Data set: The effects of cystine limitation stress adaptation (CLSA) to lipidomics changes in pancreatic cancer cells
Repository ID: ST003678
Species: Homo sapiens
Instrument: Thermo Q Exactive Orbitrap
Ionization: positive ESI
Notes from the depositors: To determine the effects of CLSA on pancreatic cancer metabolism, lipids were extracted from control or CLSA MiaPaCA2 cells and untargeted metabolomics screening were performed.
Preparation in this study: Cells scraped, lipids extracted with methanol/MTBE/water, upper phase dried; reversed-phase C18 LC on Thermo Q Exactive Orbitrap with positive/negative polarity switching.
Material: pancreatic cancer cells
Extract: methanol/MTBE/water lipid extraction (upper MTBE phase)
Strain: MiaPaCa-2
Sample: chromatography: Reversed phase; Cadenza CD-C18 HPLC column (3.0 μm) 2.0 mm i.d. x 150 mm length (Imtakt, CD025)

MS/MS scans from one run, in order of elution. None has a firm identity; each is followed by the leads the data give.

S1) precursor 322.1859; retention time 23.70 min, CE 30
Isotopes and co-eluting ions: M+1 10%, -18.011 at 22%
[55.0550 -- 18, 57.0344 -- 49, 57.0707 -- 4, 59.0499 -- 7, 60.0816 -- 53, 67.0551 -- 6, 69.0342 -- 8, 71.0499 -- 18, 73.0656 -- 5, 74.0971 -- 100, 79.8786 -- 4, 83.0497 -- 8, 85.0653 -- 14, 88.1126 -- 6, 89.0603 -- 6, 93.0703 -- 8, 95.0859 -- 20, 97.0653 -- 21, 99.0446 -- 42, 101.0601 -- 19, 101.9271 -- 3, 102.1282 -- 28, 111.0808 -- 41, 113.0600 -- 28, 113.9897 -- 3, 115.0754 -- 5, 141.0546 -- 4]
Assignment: Best ion formula, uncertain: C14H28NO7+. (p = 0.76)

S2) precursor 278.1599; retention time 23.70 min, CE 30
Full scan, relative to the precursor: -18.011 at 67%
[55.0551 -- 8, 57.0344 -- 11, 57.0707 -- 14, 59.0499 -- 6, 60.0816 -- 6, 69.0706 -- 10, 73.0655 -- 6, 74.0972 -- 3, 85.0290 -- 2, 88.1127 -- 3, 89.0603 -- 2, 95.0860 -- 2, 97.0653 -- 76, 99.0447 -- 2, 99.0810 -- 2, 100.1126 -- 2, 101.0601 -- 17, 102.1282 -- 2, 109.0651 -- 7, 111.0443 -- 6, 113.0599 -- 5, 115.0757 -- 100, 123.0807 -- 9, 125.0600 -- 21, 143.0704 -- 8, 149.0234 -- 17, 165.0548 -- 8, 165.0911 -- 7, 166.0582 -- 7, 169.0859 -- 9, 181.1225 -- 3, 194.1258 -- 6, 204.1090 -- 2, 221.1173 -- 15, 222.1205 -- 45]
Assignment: Assigned ions: 149.0234 C8H5O3+, 125.0600 C7H9O2+, 115.0757 C6H11O2+, 101.0601 C5H9O2+, 97.0653 C6H9O+, 57.0707 C4H9+. C12H24NO6+; most likely C12H20O6 as [M+NH4]+. No structure assigned. (p = 0.80)

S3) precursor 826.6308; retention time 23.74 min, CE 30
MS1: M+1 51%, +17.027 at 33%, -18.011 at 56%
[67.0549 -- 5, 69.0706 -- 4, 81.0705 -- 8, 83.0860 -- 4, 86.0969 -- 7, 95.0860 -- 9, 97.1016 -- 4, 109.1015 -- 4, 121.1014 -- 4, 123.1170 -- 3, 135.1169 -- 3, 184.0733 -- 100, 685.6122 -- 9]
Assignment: Best ion formula, uncertain: C47H89NO8P+. Class: Glycerophospholipids. (p = 0.87)

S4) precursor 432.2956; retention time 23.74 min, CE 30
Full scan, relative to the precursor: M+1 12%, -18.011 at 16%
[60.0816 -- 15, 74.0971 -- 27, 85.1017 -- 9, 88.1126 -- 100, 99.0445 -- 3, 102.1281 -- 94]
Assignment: Best ion formula, uncertain: C22H42NO7+. (p = 0.50)

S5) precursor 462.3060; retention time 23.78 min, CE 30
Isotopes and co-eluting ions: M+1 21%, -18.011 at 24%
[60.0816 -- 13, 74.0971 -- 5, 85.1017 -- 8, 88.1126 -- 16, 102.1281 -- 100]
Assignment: Small ions: 102.1281 C6H16N+, 88.1126 C5H14N+, 85.1017 C6H13+, 74.0971 C4H12N+, 60.0816 C3H10N+. Tentative formulas, best first: C23H44NO8+ 0.89. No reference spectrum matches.

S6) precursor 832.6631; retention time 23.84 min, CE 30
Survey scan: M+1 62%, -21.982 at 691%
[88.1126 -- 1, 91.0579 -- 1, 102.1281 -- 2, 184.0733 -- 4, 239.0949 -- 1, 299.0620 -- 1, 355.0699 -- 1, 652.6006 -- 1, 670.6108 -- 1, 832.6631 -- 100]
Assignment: Precursor loses C6H10O5 to 670.6108, C6H12O6 to 652.6006. Small ions: 102.1281 C6H16N+, 88.1126 C5H14N+. No formula scored well. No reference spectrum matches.

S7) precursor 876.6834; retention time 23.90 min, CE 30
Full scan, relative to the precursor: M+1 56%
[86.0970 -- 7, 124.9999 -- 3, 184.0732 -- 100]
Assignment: Fragment formulas: 184.0732 C5H15NO4P+, 86.0970 C5H12N+. Likely the lipid PC O-44:6 (C52H94NO7P, [M+H]+). (p = 0.88)

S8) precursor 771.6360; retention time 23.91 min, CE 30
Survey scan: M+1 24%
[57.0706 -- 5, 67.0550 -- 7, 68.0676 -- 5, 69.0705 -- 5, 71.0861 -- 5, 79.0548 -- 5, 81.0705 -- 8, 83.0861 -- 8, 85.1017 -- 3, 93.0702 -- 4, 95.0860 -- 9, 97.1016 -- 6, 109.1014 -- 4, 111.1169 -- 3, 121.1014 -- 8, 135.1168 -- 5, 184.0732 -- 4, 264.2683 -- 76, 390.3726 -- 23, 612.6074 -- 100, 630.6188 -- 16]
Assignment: Precursor loses C2H8NO4P to 630.6188. Small ions: 121.1014 C9H13+, 95.0860 C7H11+, 83.0861 C6H11+, 81.0705 C6H9+, 67.0550 C5H7+. No formula scored well. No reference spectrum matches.
